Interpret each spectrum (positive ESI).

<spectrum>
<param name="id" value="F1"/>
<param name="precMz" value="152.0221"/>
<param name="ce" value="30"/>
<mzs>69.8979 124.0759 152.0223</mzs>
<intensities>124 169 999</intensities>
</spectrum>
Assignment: Ion formula probably C4H7KN3O+. This ion alone may not settle the call. It comes off at 721 s.

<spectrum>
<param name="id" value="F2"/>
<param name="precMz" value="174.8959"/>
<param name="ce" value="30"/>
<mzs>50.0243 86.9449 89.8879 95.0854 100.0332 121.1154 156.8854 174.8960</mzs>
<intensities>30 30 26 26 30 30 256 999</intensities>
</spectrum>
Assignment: Precursor loses H2O to 156.8854. It comes off at 722 s.

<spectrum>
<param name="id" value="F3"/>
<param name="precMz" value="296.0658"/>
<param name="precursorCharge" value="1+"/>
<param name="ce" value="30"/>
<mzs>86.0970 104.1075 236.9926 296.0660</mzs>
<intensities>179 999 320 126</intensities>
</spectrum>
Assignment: [M+K]+ of C8H20NO6P, probably Glycero-3-phosphocholine, C[N+](C)(C)CCOP(=O)([O-])OCC(O)CO. Class: Glycerophospholipids. (p = 0.87). It comes off at 723 s.
Fragment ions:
296.0660: precursor
236.9926: C5H11KO6P+ from *CCOP(=O)([O-])OCC(O)CO
104.1075: C5H14NO+ choline
86.0970: C5H12N+
Candidates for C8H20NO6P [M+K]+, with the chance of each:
Glycero-3-phosphocholine, C[N+](C)(C)CCOP(=O)([O-])OCC(O)CO, p=0.87
not listed, p=0.13

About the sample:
Sample origin: Mus musculus
Mass spectrometer: Thermo Q Exactive HF-X Orbitrap
This injection: genotype: hepatic Pptc7 knockout; material: Liver; extract: acetonitrile/methanol/water 4/4/2; method: HILIC positive mode; treatment: fasting 18 h; chromatography: HILIC; Merck ZIC-HILIC (2.1x100 mm, 3.5 μm)
Project: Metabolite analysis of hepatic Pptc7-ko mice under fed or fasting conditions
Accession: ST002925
